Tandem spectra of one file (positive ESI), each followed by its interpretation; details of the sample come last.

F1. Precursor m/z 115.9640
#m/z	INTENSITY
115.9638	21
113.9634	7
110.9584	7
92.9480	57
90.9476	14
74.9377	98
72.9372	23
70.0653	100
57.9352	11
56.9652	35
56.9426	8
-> Probably not a sample metabolite as such: nickel adduct ion, NiC2H4NO+. This scan alone may not settle the call. (p = 0.81). Eluted at 37 s.

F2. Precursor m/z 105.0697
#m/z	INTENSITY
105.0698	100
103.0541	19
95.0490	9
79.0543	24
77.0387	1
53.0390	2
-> The ion is C8H9+. Eluted at 40 s.

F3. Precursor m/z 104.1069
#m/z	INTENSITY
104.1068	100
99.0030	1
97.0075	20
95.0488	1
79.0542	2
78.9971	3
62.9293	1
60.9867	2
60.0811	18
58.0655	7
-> The ion is C5H14NO+. Eluted at 38 s.

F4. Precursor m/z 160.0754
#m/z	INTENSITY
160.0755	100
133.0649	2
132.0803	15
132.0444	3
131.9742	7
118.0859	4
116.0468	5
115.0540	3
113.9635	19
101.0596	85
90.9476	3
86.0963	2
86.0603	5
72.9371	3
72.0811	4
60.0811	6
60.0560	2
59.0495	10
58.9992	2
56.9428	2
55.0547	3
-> Best ion formula, uncertain: C10H10NO+. Eluted at 30 s.

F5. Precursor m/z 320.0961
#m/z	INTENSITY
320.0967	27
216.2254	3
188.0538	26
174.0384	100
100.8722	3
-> Tentatively 2-O-Methylguanosine, COC1C(O)C(CO)OC1n1cnc2c(=O)[nH]c(N)nc21 or a related isomer (C11H15N5O5, [M+Na]+). (p = 0.60). Eluted at 29 s.
Assigned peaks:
- 174.0384 C5H5N5NaO+ (C6H10O4 lost)
- 188.0538 C6H7N5NaO+ (C5H8O4 lost)
- 320.0967 precursor
Chance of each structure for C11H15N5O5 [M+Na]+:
- 2-O-Methylguanosine, COC1C(O)C(CO)OC1n1cnc2c(=O)[nH]c(N)nc21: 24%
- CC1(O)C(O)C(CO)OC1n1cnc2c(=O)[nH]c(N)nc21: 11%
- 3'-O-Methylguanosine, COC1C(CO)OC(n2cnc3c(=O)nc(N)[nH]c32)C1O: 8%
- something else: 57%

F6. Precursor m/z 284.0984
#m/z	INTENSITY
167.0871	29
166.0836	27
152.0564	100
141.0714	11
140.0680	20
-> Tentatively Guanosine, Nc1nc2c(ncn2C2OC(CO)C(O)C2O)c(=O)[nH]1 (C10H13N5O5, [M+H]+). Class: Purine nucleosides. This scan alone may not settle the call. (p = 0.62). Eluted at 24 s.
Assigned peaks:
- 152.0564 C5H6N5O+ (C5H8O4 lost)
Chance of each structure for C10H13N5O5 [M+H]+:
- Guanosine, Nc1nc2c(ncn2C2OC(CO)C(O)C2O)c(=O)[nH]1: 62%
- something else: 38%

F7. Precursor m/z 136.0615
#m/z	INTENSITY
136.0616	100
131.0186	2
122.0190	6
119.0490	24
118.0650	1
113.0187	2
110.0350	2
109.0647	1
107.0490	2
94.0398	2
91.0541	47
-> The ion is C5H6N5+. Eluted at 22 s.

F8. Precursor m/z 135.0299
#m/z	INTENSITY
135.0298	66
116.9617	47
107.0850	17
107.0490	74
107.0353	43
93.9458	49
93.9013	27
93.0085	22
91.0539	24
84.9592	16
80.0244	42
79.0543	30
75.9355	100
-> Best ion formula, uncertain: C5H3N4O+. This ion alone may not settle the call. Much of the strong signal is not assigned to this ion. Eluted at 24 s.

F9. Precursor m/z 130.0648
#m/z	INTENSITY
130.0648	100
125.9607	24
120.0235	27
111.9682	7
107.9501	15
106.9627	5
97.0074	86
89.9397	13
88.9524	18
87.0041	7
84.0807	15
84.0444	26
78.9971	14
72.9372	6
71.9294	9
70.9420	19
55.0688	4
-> Best ion formula, uncertain: C9H8N+. Much of the strong signal is not assigned to this ion. Eluted at 51 s.

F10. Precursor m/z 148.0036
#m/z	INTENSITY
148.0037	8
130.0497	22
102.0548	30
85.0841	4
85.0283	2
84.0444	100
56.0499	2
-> Best ion formula, uncertain: C2H7NNaO3S+. This ion alone may not settle the call. Much of the strong signal is not assigned to this ion. Eluted at 19 s.

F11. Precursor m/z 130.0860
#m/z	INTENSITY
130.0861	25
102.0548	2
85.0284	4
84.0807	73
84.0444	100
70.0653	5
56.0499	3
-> Tentatively Pipecolic acid, O=C(O)C1CCCCN1 (C6H11NO2, [M+H]+). Class: Carboxylic acids and derivatives. (p = 0.70). Eluted at 17 s.
Assigned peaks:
- 70.0653 C4H8N+ (C2H4O2 lost)
- 84.0444 C4H6NO+ (C2H6O lost)
- 84.0807 C5H10N+ (CH2O2 lost)
- 130.0861 precursor
Chance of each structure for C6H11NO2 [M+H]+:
- Pipecolic acid, O=C(O)C1CCCCN1: 70%
- something else: 30%

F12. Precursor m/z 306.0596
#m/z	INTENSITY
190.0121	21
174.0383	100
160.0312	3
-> Best ion formula, uncertain: C10H13KN5O4+. This ion alone may not settle the call. (p = 0.64). Eluted at 26 s.
Assigned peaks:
- 190.0121 C5H5KN5O+ (C5H8O3 lost)

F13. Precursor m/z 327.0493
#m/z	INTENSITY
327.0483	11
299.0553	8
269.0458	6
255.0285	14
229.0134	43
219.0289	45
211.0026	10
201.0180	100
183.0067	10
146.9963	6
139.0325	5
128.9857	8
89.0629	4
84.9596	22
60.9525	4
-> Likely metal adduct ion. (p = 0.68). Eluted at 28 s.

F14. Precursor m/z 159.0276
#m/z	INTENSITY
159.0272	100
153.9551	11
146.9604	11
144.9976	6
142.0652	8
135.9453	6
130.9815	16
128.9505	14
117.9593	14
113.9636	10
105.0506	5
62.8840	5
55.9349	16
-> Likely inorganic or metal-containing ion. (p = 0.65). Eluted at 26 s.

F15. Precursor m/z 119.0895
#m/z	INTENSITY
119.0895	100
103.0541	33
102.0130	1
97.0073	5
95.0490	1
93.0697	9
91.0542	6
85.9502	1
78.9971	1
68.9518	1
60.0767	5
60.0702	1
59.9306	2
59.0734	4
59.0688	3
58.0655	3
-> No annotation. Eluted at 31 s.

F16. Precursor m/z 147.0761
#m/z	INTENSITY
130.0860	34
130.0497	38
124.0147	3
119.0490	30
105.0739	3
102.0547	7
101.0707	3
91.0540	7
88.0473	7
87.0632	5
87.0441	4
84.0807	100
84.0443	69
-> The ion is C5H11N2O3+. Eluted at 21 s.

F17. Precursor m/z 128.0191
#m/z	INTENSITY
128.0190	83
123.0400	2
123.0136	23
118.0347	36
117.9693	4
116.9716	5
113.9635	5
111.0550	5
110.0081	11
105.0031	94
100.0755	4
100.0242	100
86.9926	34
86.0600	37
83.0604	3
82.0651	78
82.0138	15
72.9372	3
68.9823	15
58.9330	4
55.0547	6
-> Probably not a sample metabolite as such: magnesium adduct ion, MgC3H6NO3+. (p = 0.87). Eluted at 18 s.

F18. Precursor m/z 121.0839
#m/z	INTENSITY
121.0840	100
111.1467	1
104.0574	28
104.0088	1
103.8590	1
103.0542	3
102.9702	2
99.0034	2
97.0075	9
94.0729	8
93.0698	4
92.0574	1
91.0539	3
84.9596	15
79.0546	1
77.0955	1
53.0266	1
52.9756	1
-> The ion is C8H10N+. The selected precursor is its M+1 isotope peak. Eluted at 34 s.

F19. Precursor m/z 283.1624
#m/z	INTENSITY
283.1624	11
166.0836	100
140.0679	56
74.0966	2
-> Best ion formula, uncertain: C12H24N2NaO4+. This ion alone may not settle the call. (p = 0.82). Eluted at 20 s.
Assigned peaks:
- 140.0679 C5H11NNaO2+ (C7H13NO2 lost)
- 166.0836 C7H13NNaO2+ (C5H11NO2 lost)
- 283.1624 precursor

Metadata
Source given for the study: environmental samples
Acquired on: Q Exactive
Method: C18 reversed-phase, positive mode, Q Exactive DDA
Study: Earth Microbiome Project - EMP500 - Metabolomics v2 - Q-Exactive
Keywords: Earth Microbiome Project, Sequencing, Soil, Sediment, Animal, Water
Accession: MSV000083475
